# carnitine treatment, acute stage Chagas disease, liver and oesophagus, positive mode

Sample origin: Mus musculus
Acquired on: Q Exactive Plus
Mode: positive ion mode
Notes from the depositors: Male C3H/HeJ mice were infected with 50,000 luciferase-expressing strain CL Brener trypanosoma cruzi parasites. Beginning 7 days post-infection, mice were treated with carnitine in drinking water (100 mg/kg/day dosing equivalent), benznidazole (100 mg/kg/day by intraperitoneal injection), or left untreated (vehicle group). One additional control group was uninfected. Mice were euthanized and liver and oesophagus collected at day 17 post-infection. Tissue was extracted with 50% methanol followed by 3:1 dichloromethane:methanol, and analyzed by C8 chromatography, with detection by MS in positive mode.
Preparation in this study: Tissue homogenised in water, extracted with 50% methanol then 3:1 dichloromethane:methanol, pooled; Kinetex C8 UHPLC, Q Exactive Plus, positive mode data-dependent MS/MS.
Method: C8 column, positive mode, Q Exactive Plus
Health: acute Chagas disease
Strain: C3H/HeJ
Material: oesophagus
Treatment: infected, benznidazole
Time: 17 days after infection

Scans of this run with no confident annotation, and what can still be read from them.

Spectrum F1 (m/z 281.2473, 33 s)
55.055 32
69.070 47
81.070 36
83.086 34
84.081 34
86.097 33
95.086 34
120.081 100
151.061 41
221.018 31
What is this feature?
Fragments with one fitting formula: 95.086 C7H11+, 83.086 C6H11+, 81.070 C6H9+, 69.070 C5H9+, 55.055 C4H7+. Formula: undetermined. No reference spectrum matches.

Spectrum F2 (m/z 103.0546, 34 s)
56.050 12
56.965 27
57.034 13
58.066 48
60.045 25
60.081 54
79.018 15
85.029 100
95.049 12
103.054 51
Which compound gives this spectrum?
Ion formula probably C8H7+. May be an in-source fragment. Much of the strong signal is not assigned to this ion.

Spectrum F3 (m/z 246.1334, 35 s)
70.066 27 C4H8N+
72.081 79 C4H10N+
84.045 53 C4H6NO+
84.081 48 C5H10N+
85.029 26 C4H5O2+
86.097 52 C5H12N+
113.035 48
118.086 42 C5H12NO2+
228.122 36 C11H18NO4+ (H2O lost)
246.133 100 C11H20NO5+ (precursor)
What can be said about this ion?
Composition C11H20NO5+; not identified further. Likely class: Carboxylic acids and derivatives. This scan alone may not settle the call. Estimated probability 0.94.

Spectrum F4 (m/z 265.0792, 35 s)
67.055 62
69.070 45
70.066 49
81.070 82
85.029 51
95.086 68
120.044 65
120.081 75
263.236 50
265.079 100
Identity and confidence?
Fragments with one fitting formula: 85.029 C4H5O2+, 81.070 C6H9+, 70.066 C4H8N+, 69.070 C5H9+, 67.055 C5H7+. Candidate ion formulas, none certain: C16H13N2S+ (62% of fragment height). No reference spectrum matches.

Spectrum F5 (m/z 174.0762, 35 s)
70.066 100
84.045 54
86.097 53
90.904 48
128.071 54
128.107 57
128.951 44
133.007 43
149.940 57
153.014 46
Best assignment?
Composition C7H12NO4+; not identified further. This scan alone may not settle the call.

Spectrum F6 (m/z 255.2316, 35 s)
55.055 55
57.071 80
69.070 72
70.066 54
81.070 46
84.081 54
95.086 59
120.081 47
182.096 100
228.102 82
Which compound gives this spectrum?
Fragments with one fitting formula: 95.086 C7H11+, 81.070 C6H9+, 69.070 C5H9+, 57.071 C4H9+, 55.055 C4H7+. Formula: undetermined. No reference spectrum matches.

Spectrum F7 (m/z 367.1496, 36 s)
67.055 43 C5H7+
81.070 87 C6H9+
93.070 44 C7H9+
95.086 84 C7H11+
105.070 49 C8H9+
109.101 64 C8H13+
119.086 41 C9H11+
135.117 46 C10H15+
147.117 100 C11H15+
161.132 63 C12H17+
Best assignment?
Tentatively Tryptophan 2-C-mannoside, NC(Cc1c(C2OC(CO)C(O)C(O)C2O)[nH]c2ccccc12)C(=O)O (C17H22N2O7, [M+H]+). This scan alone may not settle the call. Estimated probability 0.50.
Ranked candidates for C17H22N2O7 [M+H]+: 50% Tryptophan 2-C-mannoside, NC(Cc1c(C2OC(CO)C(O)C(O)C2O)[nH]c2ccccc12)C(=O)O; 11% 1-beta-D-Glucopyranosyl-L-tryptophan, NC(Cc1cn(C2OC(CO)C(O)C(O)C2O)c2ccccc12)C(=O)O; 6% O=C(O)C1Cc2c([nH]c3ccccc23)C(C(O)C(O)C(O)C(O)CO)N1; 3% NC(Cc1c[nH]c2ccccc12)C(=O)OC1C(O)OC(CO)C(O)C1O; 30% something else

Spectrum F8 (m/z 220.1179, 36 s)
90.055 100 C3H8NO2+
124.076 18 C7H10NO+ (C2H8O4 lost)
136.931 29
154.942 70
172.953 87
184.097 21 C9H14NO3+ (2 H2O lost)
190.964 18
200.128 20
202.107 29 C9H16NO4+ (H2O lost)
220.117 46 C9H18NO5+ (precursor)
What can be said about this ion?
[M+H]+ of C9H17NO5, probably pantothenic acid, CC(C)(CO)C(O)C(=O)NCCC(=O)O. Estimated probability 0.83.
Ranked candidates for C9H17NO5 [M+H]+: 83% pantothenic acid, CC(C)(CO)C(O)C(=O)NCCC(=O)O; 17% something else

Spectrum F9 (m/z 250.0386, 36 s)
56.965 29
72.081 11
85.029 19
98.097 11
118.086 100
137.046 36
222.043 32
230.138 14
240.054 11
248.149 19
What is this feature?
Neutral losses: CO to 222.043. Fragments with one fitting formula: 98.097 C6H12N+, 85.029 C4H5O2+, 72.081 C4H10N+. Formula: undetermined. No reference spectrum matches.

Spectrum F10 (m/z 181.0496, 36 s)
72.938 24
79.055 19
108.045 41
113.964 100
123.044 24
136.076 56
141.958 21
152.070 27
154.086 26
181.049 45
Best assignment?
Ion formula probably C9H9O4+. The call may need more than this one scan. Much of the strong signal is not assigned to this ion.

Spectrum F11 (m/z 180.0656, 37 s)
79.055 43 C6H7+
108.045 100 C6H6NO+ (C3H4O2 lost)
125.060 37 C7H9O2+ (C2HNO lost)
134.060 42 C8H8NO+ (CH2O2 lost)
135.044 40 C8H7O2+ (CH3NO lost)
136.076 70 C8H10NO+ (CO2 lost)
152.070 65 C8H10NO2+ (CO lost)
154.086 35
178.086 38
180.065 36 C9H10NO3+ (precursor)
Annotation?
Ion formula probably C9H10NO3+. This scan alone may not settle the call. Estimated probability 0.87.
Ranked candidates for C9H11NO4 [M+H-H2O]+: 12% dopa, NC(Cc1ccc(O)c(O)c1)C(=O)O; 88% something else

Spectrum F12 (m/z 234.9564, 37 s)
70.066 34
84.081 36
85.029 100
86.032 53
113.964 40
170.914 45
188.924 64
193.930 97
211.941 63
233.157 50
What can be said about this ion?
Likely inorganic or metal-containing ion. This scan alone may not settle the call. Estimated probability 0.78.

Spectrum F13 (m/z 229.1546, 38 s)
56.965 15
70.066 54 C4H8N+
84.081 23 C5H10N+
85.029 15 C4H5O2+
86.097 27 C5H12N+
116.071 14 C5H10NO2+
142.086 31 C7H12NO2+ (C4H9NO lost)
154.941 22
172.952 35
229.154 100 C11H21N2O3+ (precursor)
Identity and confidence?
Likely formula C11H20N2O3 ([M+H]+, ion C11H21N2O3+). This scan alone may not settle the call. Estimated probability 0.72.
Ranked candidates: 14% isoproterenol, CC(C)NCC(O)c1ccc(O)c(O)c1 as [M+NH4]+; 4% Tmap, CC(C(=O)N1CCCC1C(=O)[O-])[N+](C)(C)C as [M]+; 4% Leucylproline, CC(C)CC(N)C(=O)N1CCCC1C(=O)O as [M+H]+; 78% something else

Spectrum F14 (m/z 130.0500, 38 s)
69.070 6
82.066 9
84.045 89 C4H6NO+ (CH2O2 lost)
84.081 10
85.048 5
86.097 100
90.055 38
103.054 14
128.071 9
130.050 13 C5H8NO3+ (precursor)
Which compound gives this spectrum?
Composition C5H8NO3+; not identified further. Likely class: Carboxylic acids and derivatives. Estimated probability 0.99.

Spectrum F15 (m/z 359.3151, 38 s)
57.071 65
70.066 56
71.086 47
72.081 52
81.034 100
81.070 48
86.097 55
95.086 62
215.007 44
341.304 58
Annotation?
Fragments with one fitting formula: 95.086 C7H11+, 86.097 C5H12N+, 81.070 C6H9+, 81.034 C5H5O+, 72.081 C4H10N+, 71.086 C5H11+, 70.066 C4H8N+, 57.071 C4H9+. Formula: undetermined. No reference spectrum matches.

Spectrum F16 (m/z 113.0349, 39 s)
59.050 6
68.050 12
69.034 5
70.029 41 C3H4NO+ (HNCO lost)
70.066 8
72.938 9
86.072 7
87.044 9
96.008 22 C4H2NO2+ (NH3 lost)
113.035 100 C4H5N2O2+ (precursor)
What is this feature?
Tentatively Uracil, O=c1cc[nH]c(=O)[nH]1 (C4H4N2O2, [M+H]+). Likely class: Diazines. Estimated probability 0.57.
Ranked candidates for C4H4N2O2 [M+H]+: 57% Uracil, O=c1cc[nH]c(=O)[nH]1; 43% something else

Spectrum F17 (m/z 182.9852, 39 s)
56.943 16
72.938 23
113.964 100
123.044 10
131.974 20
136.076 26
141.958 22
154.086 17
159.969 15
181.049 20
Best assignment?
Reads as iron adduct ion (FeC5H7N2O2+). Estimated probability 0.76.

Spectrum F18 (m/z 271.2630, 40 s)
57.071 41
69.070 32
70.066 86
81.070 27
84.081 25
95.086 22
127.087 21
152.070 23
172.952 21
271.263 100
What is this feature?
Fragments with one fitting formula: 70.066 C4H8N+, 69.070 C5H9+, 57.071 C4H9+. Formula: undetermined. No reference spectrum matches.

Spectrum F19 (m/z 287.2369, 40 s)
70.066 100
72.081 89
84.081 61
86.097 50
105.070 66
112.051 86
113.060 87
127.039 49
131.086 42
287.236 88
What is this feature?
Fragments with one fitting formula: 131.086 C10H11+, 105.070 C8H9+, 86.097 C5H12N+, 84.081 C5H10N+, 72.081 C4H10N+, 70.066 C4H8N+. Formula: undetermined. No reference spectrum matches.

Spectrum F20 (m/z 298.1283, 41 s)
55.055 70 C4H7+
57.071 85 C4H9+
67.055 47 C5H7+
69.070 100 C5H9+
71.086 48 C5H11+
81.070 72 C6H9+
83.086 61 C6H11+
95.086 64 C7H11+
97.101 53 C7H13+
136.062 49 C4H10NO4+
What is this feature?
Likely formula C14H19NO6 ([M+H]+, ion C14H20NO6+). This scan alone may not settle the call. Estimated probability 0.85.

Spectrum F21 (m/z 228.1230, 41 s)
56.965 33
70.066 84 C4H8N+
84.081 36 C5H10N+
86.097 38 C5H12N+
114.066 29
116.071 27 C5H10NO2+
142.086 35 C7H12NO2+ (C4H6O2 lost)
154.942 54
172.952 85
228.123 100 C11H18NO4+ (precursor)
Best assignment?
Ion formula probably C11H18NO4+. This scan alone may not settle the call. Estimated probability 0.88.

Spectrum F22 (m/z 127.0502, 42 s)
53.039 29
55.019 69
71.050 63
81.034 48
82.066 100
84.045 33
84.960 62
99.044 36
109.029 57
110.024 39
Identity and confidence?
Likely formula C5H6N2O2 ([M+H]+, ion C5H7N2O2+).

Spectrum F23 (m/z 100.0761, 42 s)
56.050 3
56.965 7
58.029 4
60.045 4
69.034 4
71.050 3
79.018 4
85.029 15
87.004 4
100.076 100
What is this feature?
Composition C5H10NO+; not identified further.

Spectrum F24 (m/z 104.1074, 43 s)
56.965 5
57.034 5 C3H5O+ (C2H9N lost)
58.066 33 C3H8N+ (C2H6O lost)
60.045 15 C2H6NO+ (C3H8 lost)
60.081 22 C3H10N+ (C2H4O lost)
85.029 20
87.044 4
95.049 5
102.055 5
104.107 100 C5H14NO+ (precursor)
Annotation?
Ion formula probably C5H14NO+. Estimated probability 0.83.

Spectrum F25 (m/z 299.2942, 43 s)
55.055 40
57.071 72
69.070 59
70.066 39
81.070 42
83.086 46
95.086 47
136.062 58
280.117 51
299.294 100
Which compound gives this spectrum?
Fragments with one fitting formula: 95.086 C7H11+, 83.086 C6H11+, 81.070 C6H9+, 70.066 C4H8N+, 69.070 C5H9+, 57.071 C4H9+, 55.055 C4H7+. Formula: undetermined. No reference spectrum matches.

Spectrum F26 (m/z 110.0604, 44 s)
55.055 7 C4H7+ (C2HNO lost)
67.055 7 C5H7+ (HNCO lost)
68.050 6 C4H6N+ (C2H2O lost)
81.034 6 C5H5O+ (CH3N lost)
82.066 13 C5H8N+ (CO lost)
83.050 7 C5H7O+ (HCN lost)
83.061 5
87.004 8
88.005 6
110.060 100 C6H8NO+ (precursor)
Identity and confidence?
Ion formula probably C6H8NO+. This scan alone may not settle the call. Estimated probability 0.87.

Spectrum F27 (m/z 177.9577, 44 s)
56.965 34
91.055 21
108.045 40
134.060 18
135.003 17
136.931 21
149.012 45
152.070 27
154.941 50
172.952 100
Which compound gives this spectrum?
Likely metal adduct ion. Estimated probability 0.64.

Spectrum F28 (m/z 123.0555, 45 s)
78.034 1 C5H4N+ (CH3NO lost)
80.050 20 C5H6N+ (HNCO lost)
81.053 1
95.049 1
96.045 7 C5H6NO+ (HCN lost)
105.070 2
106.029 1 C6H4NO+ (NH3 lost)
121.084 1
123.055 100 C6H7N2O+ (precursor)
Which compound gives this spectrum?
[M+H]+ of C6H6N2O, probably Nicotinamide, NC(=O)c1cccnc1. Likely class: Pyridines and derivatives. Estimated probability 0.88.
Ranked candidates for C6H6N2O [M+H]+: 88% Nicotinamide, NC(=O)c1cccnc1; 12% something else

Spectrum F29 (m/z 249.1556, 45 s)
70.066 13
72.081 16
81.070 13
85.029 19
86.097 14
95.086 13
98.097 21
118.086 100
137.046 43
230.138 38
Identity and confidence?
Fragments with one fitting formula: 118.086 C5H12NO2+, 86.097 C5H12N+, 72.081 C4H10N+, 70.066 C4H8N+. Formula: undetermined. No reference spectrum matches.

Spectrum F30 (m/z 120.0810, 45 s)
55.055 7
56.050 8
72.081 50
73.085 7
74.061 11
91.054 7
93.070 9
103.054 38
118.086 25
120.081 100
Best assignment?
Composition C8H10N+; not identified further.

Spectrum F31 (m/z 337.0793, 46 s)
70.066 17 C4H8N+
81.034 100 C5H5O+
81.070 11 C6H9+
84.081 15 C5H10N+
86.097 10 C5H12N+
95.086 13 C7H11+
112.051 14
120.081 12 C8H10N+
136.062 17 C4H10NO4+
152.056 17 C4H10NO5+
What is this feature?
Ion formula probably C11H18N2O8P+. The call may need more than this one scan. Estimated probability 0.57.
Ranked candidates for C11H17N2O8P [M+H]+: 27% COP(=O)(O)OC1CC(n2cc(C)c(=O)[nH]c2=O)OC1CO; 3% Cc1cn(C2CC(O)C(C)(OCP(=O)(O)O)O2)c(=O)[nH]c1=O; 3% COP(=O)(O)OCC1OC(n2cc(C)c(=O)[nH]c2=O)CC1O; 67% something else

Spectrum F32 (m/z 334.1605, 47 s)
60.045 37 C2H6NO+
70.066 31 C4H8N+
84.045 33 C4H6NO+
86.097 100 C5H12N+
112.051 76 C4H6N3O+
132.102 30 C6H14NO2+
152.056 70 C4H10NO5+
157.061 33 C6H9N2O3+
172.952 25
203.066 46 C7H11N2O5+
What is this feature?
Likely formula C13H23N3O7 ([M+H]+, ion C13H24N3O7+). Likely class: Polypeptides. Estimated probability 0.97.
Ranked candidates for C13H23N3O7 [M+H]+: 28% Ser-Asp-Ile, CCC(C)C(NC(=O)C(CC(=O)O)NC(=O)C(N)CO)C(=O)O; 4% Ser-Asp-Leu, CC(C)CC(NC(=O)C(CC(=O)O)NC(=O)C(N)CO)C(=O)O; 68% something else

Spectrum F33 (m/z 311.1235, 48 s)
70.066 100 C4H8N+
81.070 33 C6H9+
84.045 67 C4H6NO+
91.055 41 C7H7+ benzyl/tropylium
95.086 30 C7H11+
123.044 38 C7H7O2+
136.076 94 C8H10NO+ tyrosine immonium
165.054 70 C9H9O3+ (*C(Cc1ccc(O)cc1)C(=O)O)
182.081 92 C9H12NO3+ (*NC(Cc1ccc(O)cc1)C(=O)O)
213.123 37
Identity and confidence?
[M+H]+ of C14H18N2O6, probably Glutamyltyrosine, NC(CCC(=O)NC(Cc1ccc(O)cc1)C(=O)O)C(=O)O. Likely class: Carboxylic acids and derivatives. Estimated probability 0.89.
Ranked candidates for C14H18N2O6 [M+H]+: 89% Glutamyltyrosine, NC(CCC(=O)NC(Cc1ccc(O)cc1)C(=O)O)C(=O)O; 11% something else

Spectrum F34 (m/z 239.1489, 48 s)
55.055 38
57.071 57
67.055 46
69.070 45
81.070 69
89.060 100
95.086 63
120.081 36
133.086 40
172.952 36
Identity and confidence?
Fragments with one fitting formula: 120.081 C8H10N+, 89.060 C4H9O2+, 69.070 C5H9+, 67.055 C5H7+, 57.071 C4H9+, 55.055 C4H7+. Formula: undetermined. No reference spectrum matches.
